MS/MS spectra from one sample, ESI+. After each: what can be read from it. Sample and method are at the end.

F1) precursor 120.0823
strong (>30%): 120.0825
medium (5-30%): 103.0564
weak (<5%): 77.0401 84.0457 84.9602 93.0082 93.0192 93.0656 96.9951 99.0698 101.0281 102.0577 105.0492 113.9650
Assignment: Ion formula probably C8H10N+. This scan alone may not settle the call. Retention time: 0.5 min.

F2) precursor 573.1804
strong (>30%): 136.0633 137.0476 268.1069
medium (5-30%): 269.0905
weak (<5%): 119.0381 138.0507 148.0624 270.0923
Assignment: Candidate ion formulas, none certain: C20H33N2O17+ (score 0.10, explains 87%). Retention time: 0.6 min.

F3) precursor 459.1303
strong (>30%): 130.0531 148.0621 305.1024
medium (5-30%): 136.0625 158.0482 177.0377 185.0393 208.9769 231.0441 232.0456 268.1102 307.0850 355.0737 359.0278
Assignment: Reads as metal adduct ion. Retention time: 0.6 min.

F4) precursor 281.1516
strong (>30%): 136.0627 [C4H10NO4+]
medium (5-30%): 83.0507 [C5H7O+] 83.9609 105.0545 [C4H9O3+] 148.0091 185.0422 195.0257 220.1219 237.0668 240.9487 244.1634 264.1588 275.9963 281.1550 [precursor]
Assignment: [M+H]+ of C14H20N2O4; a weak lead is Tyrosyl-Valine, CC(C)C(NC(=O)C(N)Cc1ccc(O)cc1)C(=O)O or something close to it. This scan alone may not settle the call. Retention time: 1.2 min.

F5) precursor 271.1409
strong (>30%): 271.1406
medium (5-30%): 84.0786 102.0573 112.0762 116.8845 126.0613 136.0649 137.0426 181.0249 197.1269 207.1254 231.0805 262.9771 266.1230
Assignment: Neutral losses: CH2O2 + H2O to 207.1254. Low-mass fragments fit 102.0573 C4H8NO2+. Retention time: 1.4 min.

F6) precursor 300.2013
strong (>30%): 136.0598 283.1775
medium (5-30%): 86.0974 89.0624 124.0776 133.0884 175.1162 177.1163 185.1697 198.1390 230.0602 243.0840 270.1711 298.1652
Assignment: Neutral losses: NH3 to 283.1775. Low-mass fragments fit 86.0974 C5H12N+. Retention time: 1.7 min.

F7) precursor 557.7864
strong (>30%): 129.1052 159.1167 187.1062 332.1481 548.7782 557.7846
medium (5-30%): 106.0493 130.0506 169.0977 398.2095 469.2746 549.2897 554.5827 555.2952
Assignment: Low-mass fragments fit 106.0493 C3H8NO3+. Retention time: 1.7 min.

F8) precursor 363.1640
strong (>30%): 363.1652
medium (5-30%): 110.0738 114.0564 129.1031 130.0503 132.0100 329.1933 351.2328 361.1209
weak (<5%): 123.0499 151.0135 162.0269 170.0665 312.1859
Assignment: Low-mass fragments fit 114.0564 C5H8NO2+. Retention time: 1.7 min.

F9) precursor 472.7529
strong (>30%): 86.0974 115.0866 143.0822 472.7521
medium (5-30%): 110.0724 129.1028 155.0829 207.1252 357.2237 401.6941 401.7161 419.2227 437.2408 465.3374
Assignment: Low-mass fragments fit 115.0866 C5H11N2O+, 86.0974 C5H12N+. Retention time: 1.7 min.

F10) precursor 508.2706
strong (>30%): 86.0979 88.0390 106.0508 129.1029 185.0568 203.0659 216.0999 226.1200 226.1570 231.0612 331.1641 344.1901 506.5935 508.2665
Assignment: Low-mass fragments fit 88.0390 C3H6NO2+, 86.0979 C5H12N+. Retention time: 1.8 min.

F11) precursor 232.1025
strong (>30%): 232.1016 [precursor]
medium (5-30%): 87.0268 [C4H7S+] 104.0546 [C4H10NS+] 133.0309 138.0920 [C8H12NO+ (loss of C2H6O2S)] 144.0845 [C7H14NS+ (loss of C3H4O3)] 158.0818 [C7H12NO3+ (loss of C3H6S)] 190.0912 [C8H16NO2S+ (loss of C2H2O)]
weak (<5%): 96.0821 [C6H10N+] 130.0373 186.0943 [C9H16NOS+ (loss of CH2O2)] 204.9575 216.1053 224.0941
Assignment: Ion formula probably C10H18NO3S+. This scan alone may not settle the call. Retention time: 2.2 min.
Structure candidates for C10H17NO3S [M+H]+, most likely first: CSCCC(NC(C)=CC(C)=O)C(=O)O (in silico), p=13%; not listed, p=87%

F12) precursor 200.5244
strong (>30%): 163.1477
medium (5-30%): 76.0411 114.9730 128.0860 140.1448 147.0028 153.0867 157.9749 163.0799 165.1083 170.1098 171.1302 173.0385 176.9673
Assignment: Unassigned. Retention time: 2.3 min.

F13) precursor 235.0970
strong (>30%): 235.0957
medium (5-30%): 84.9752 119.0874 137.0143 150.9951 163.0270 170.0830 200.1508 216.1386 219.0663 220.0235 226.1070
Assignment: Ion formula probably C11H16NaO4+. This ion alone may not settle the call. Retention time: 2.4 min.

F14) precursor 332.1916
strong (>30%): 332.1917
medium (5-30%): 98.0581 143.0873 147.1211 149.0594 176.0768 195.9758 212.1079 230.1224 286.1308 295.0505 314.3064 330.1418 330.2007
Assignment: Low-mass fragments fit 143.0873 C11H11+. Retention time: 2.7 min.

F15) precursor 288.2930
strong (>30%): 288.2922 [precursor]
medium (5-30%): 88.0767 [C4H10NO+] 106.0868 [C4H12NO2+]
weak (<5%): 85.1022 [C6H13+] 99.1166 [C7H15+] 107.0896 130.0582 153.0732 157.9652 167.1503 248.0533 256.0003 270.2787 [C17H36NO+ (loss of H2O)] 278.1372
Assignment: Ion formula probably C17H38NO2+. Retention time: 2.9 min.
Structure candidates for C17H34O2 [M+NH4]+, most likely first: FA 17:0, CCCCCCCCCCCCCCCCC(=O)O, p=15%; Methyl hexadecanoate, CCCCCCCCCCCCCCCC(=O)OC, p=6%; not listed, p=79%

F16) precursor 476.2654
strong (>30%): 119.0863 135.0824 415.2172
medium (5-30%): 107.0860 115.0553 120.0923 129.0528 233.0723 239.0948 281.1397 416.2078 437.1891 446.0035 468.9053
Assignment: Candidate ion formulas, none certain: C26H38NO7+ (score 0.32, explains 61%). Retention time: 3.4 min.

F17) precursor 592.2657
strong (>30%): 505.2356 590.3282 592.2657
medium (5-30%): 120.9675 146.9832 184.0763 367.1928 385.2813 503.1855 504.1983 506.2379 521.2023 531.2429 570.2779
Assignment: Composition C28H44NNaO9P+; not identified further. This ion alone may not settle the call. Retention time: 3.7 min.

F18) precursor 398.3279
strong (>30%): 398.3300 [precursor]
medium (5-30%): 85.0287 [C4H5O2+]
weak (<5%): 84.8895 85.0585 86.0331 95.0882 125.1377 283.1966 283.2148 339.2562 [C20H35O4+ (loss of C3H9N)] 364.6503 379.3114 380.3086 395.9550
Assignment: Ion formula probably C23H44NO4+. Class: Fatty Acyls. Retention time: 3.9 min.

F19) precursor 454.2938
strong (>30%): 313.2775 [C19H37O3+]
medium (5-30%): 85.1027 [C6H13+] 163.1180 185.0757 230.9524 282.2774 283.2876 292.1196 300.9262 313.2350 341.1586 410.0310 423.4801 446.2354
Assignment: Ion formula probably C21H45NO7P+. Retention time: 3.9 min.

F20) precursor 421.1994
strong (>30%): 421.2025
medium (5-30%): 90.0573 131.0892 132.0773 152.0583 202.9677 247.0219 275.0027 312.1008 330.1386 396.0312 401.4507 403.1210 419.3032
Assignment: Neutral losses: C3H9NO2 to 330.1386. Low-mass fragments fit 90.0573 C3H8NO2+. Retention time: 4.0 min.

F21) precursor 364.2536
strong (>30%): 126.0239 [C2H8NO3S+]
medium (5-30%): 127.0251 145.0501 [C6H9O4+] 152.0569 182.8854 184.0708 227.1399 228.9823 257.0219 292.9833 299.1032 340.9230 362.2173 362.6942
Assignment: Likely Tau-C16:0, CCCCCCCCCCCCCCCC(=O)NCCS(=O)(=O)O or a close isomer (C18H37NO4S, [M+H]+). Retention time: 4.4 min.
Structure candidates for C18H37NO4S [M+H]+, most likely first: Tau-C16:0, CCCCCCCCCCCCCCCC(=O)NCCS(=O)(=O)O, p=43%; not listed, p=57%

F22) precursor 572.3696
strong (>30%): 184.0755 572.3729 [precursor]
medium (5-30%): 86.0958 [C5H12N+] 104.1093 [C5H14NO+] 106.0534 119.0881 [C9H11+] 284.2509 304.2885 [C17H38NO3+] 313.2611 389.3052 [C25H41O3+] 526.5085 537.3659 554.3622 [C30H53NO6P+ (loss of H2O)]
weak (<5%): 439.4624
Assignment: Ion C30H55NO7P+, likely [M+H]+ of C30H54NO7P; structure open. Retention time: 4.5 min.

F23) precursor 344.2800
strong (>30%): 106.0521 [C3H8NO3+] 283.2644 [C18H35O2+ (loss of CH3NO2)] 342.3393
medium (5-30%): 241.0090 250.8898 257.0133 272.2980 [C17H38NO+ (loss of C2O3)] 273.3003 284.2701 301.2160 302.2216 322.2260 335.6800 344.2770
Assignment: Ion formula probably C19H38NO4+. Retention time: 5.1 min.

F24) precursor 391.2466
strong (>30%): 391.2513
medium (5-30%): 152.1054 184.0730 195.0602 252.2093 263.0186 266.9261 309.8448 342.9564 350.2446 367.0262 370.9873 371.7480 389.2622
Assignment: Not annotated. Retention time: 5.4 min.

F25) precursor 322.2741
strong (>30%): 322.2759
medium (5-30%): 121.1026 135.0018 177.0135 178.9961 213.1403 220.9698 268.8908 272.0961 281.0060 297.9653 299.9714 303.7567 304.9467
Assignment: Ion formula probably C18H37NNaO2+. This ion alone may not settle the call. Much of the strong signal is not assigned to this ion. Retention time: 5.5 min.

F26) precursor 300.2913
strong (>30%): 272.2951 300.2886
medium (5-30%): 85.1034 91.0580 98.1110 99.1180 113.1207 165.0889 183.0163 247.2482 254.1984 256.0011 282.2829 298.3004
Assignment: Neutral losses: H2O to 282.2829, CO to 272.2951. Low-mass fragments fit 99.1180 C7H15+, 85.1034 C6H13+. Retention time: 6.0 min.

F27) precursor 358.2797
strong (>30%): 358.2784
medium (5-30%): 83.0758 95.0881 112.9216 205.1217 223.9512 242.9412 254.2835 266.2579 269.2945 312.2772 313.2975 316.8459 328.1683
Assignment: Neutral losses: CH2O2 to 312.2772. Low-mass fragments fit 95.0881 C7H11+. Retention time: 6.1 min.

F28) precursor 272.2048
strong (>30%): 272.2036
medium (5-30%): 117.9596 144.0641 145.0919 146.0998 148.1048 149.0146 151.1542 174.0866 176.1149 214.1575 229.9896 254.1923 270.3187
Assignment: Ion formula probably C18H26NO+. This scan alone may not settle the call. Retention time: 6.1 min.

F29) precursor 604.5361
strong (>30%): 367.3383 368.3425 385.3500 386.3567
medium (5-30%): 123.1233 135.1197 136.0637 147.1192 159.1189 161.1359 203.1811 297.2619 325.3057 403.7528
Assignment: Ion formula probably C38H70NO4+. Retention time: 6.6 min.

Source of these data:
Acquired on: maXis
Run details: run type: pooled QC
Data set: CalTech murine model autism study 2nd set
